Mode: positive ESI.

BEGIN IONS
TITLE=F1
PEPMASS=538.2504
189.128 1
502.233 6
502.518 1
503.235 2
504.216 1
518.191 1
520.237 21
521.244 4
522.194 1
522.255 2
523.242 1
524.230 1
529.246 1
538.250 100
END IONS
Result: Precursor loses 2 H2O to 502.233. Tentative formulas, best first: C23H40NO13+ (77% of fragment height). Top candidate: [M+H]+ of C23H39NO13. If C23H40NO13+: fragment formulas: 520.237 C23H38NO12+, 502.233 C23H36NO11+. tR 4.0 min.

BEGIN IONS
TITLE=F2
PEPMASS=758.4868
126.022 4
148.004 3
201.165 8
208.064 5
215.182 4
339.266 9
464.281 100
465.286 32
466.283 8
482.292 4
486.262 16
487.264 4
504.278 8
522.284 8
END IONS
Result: Tentative formulas, best first: C40H72NO10S+ (100% of fragment height). tR 4.2 min.

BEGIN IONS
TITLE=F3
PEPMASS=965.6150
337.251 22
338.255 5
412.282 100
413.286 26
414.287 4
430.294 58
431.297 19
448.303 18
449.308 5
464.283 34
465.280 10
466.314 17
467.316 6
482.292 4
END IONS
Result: Ion formula probably C54H93O10S2+. This ion alone may not settle the call. (p = 0.67). tR 4.6 min.
Peak formulas, by exact mass: m/z 337.251 C24H33O+

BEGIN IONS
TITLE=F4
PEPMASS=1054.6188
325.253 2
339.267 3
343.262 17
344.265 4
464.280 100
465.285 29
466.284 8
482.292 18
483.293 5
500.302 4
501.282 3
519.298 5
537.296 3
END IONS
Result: [2M+NH4]+ of C26H46O8S; a weak lead is CC(CCC(CCO)OS(=O)(=O)O)C1CCC2C3C(O)CC4CC(O)CCC4(C)C3CC(O)C12C or something close to it. This ion alone may not settle the call. (p = 0.52). tR 4.6 min.
Peak formulas, by exact mass: m/z 343.262 C23H35O2+

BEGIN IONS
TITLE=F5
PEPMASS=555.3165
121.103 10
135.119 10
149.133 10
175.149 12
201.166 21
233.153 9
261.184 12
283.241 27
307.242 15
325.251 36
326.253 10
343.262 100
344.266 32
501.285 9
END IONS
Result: Likely CC(CC(=O)O)C1CCC2C3C(O)CC4CC(OC5OC(C(=O)O)C(O)C(O)C5O)CCC4(C)C3CCC12C or a close isomer (C29H46O10, [M+H]+). (p = 0.88). tR 4.6 min.
Structure candidates for C29H46O10 [M+H]+, most likely first: 43% CC(CC(=O)O)C1CCC2C3C(O)CC4CC(OC5OC(C(=O)O)C(O)C(O)C5O)CCC4(C)C3CCC12C; 6% CC(CC(=O)OC1OC(C(=O)O)C(O)C(O)C1O)C1CCC2C3C(O)CC4CC(O)CCC4(C)C3CCC12C; 5% CC(CC(=O)O)C1CCC2C3CCC4CC(OC5OC(C(=O)O)C(O)C(O)C5O)CCC4(C)C3CC(O)C12C (in silico); 46% none of these
Peak formulas, by exact mass: m/z 121.103 C9H13+; m/z 149.133 C11H17+; m/z 175.149 C13H19+; m/z 201.166 C15H21+; m/z 233.153 C15H21O2+; m/z 261.184 C17H25O2+; m/z 283.241 C21H31+; m/z 325.251 C23H33O+; m/z 343.262 C23H35O2+; m/z 501.285 C29H41O7+

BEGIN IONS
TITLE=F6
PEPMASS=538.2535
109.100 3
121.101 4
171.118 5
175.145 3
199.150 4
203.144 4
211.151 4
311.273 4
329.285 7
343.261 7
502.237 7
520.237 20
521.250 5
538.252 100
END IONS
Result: Precursor loses 2 H2O to 502.237. By mass alone: 171.118 C13H15+. tR 4.7 min.

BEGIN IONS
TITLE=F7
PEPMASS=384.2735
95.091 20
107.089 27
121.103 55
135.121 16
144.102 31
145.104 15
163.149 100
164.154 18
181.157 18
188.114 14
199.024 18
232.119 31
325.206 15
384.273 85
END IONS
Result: Ion formula probably C21H38NO5+. (p = 0.84). tR 4.7 min.
Peak formulas, by exact mass: m/z 121.103 C9H13+; m/z 144.102 C7H14NO2+; m/z 163.149 C12H19+; m/z 232.119 C10H18NO5+; m/z 384.273 precursor

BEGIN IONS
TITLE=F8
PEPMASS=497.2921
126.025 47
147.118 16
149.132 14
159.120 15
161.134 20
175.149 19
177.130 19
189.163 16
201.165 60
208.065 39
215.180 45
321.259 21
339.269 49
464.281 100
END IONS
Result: Ion formula C27H45O6S+; adduct and structure open. This scan alone may not settle the call. (p = 0.95). tR 4.8 min.
Peak formulas, by exact mass: m/z 147.118 C11H15+; m/z 149.132 C11H17+; m/z 159.120 C9H19S+; m/z 161.134 C12H17+; m/z 175.149 C13H19+; m/z 189.163 C14H21+; m/z 201.165 C15H21+; m/z 215.180 C16H23+; m/z 339.269 C24H35O+

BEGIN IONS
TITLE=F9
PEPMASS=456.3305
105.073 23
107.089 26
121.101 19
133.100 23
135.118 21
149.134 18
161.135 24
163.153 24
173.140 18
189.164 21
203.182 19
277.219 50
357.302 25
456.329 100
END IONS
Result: A weak lead: CAR 18:2;O2, C25H45NO6, [M+H]+. This scan alone may not settle the call. (p = 0.60). tR 5.1 min.
Peak formulas, by exact mass: m/z 121.101 C9H13+; m/z 133.100 C10H13+; m/z 135.118 C10H15+; m/z 149.134 C11H17+; m/z 189.164 C14H21+; m/z 203.182 C15H23+; m/z 277.219 C18H29O2+; m/z 357.302 C21H41O4+; m/z 456.329 precursor

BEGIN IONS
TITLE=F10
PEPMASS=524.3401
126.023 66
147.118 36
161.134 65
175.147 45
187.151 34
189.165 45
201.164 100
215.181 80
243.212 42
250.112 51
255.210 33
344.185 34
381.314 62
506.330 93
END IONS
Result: [M+H-H2O]+ of C29H51NO6S; a weak lead is 3alpha,7alpha-dihydroxy-5beta-cholestan-26-oyl taurine, CC(CCCC(C)C1CCC2C3C(O)CC4CC(O)CCC4(C)C3CCC12C)C(=O)NCCS(=O)(=O)O or something close to it. (p = 0.51). tR 5.3 min.
Structure candidates for C29H51NO6S [M+H-H2O]+, most likely first: 41% 3alpha,7alpha-dihydroxy-5beta-cholestan-26-oyl taurine, CC(CCCC(C)C1CCC2C3C(O)CC4CC(O)CCC4(C)C3CCC12C)C(=O)NCCS(=O)(=O)O; 59% none of these
Peak formulas, by exact mass: m/z 126.023 C2H8NO3S+; m/z 147.118 C11H15+; m/z 161.134 C12H17+; m/z 175.147 C13H19+; m/z 187.151 C11H23S+; m/z 189.165 C14H21+; m/z 201.164 C15H21+; m/z 215.181 C16H23+; m/z 250.112 C10H20NO4S+; m/z 255.210 C19H27+; m/z 381.314 C27H41O+; m/z 506.330 C29H48NO4S+

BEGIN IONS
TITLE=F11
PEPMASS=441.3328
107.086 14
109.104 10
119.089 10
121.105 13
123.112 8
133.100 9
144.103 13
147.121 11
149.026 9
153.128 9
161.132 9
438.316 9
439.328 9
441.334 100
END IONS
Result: Ion formula C27H46NaO3+; adduct and structure open. This ion alone may not settle the call. tR 5.4 min.

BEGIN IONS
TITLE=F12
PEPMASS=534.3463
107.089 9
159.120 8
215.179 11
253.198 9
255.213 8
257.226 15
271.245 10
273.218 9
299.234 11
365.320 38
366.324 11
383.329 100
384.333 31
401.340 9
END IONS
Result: Ion formula C27H52NO7S+; adduct and structure open. This scan alone may not settle the call. tR 5.4 min.

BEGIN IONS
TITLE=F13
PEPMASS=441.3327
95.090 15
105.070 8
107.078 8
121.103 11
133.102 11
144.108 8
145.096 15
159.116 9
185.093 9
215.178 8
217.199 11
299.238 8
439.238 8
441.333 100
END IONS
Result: Ion formula C27H46NaO3+; adduct and structure open. This ion alone may not settle the call. tR 5.4 min.

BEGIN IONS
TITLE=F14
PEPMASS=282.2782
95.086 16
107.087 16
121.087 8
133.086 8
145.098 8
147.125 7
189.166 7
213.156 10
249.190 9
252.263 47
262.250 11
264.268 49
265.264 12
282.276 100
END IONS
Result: Precursor loses H2O to 264.268. By mass alone: 95.086 C7H11+. tR 5.4 min.

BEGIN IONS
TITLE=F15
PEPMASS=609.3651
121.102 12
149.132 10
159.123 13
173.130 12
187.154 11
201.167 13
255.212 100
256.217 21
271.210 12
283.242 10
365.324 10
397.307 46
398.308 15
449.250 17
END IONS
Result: Ion formula C33H53O10+; adduct and structure open. This scan alone may not settle the call. tR 5.5 min.

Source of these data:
Source given for the study: animalia
MS platform: maXis
Preparation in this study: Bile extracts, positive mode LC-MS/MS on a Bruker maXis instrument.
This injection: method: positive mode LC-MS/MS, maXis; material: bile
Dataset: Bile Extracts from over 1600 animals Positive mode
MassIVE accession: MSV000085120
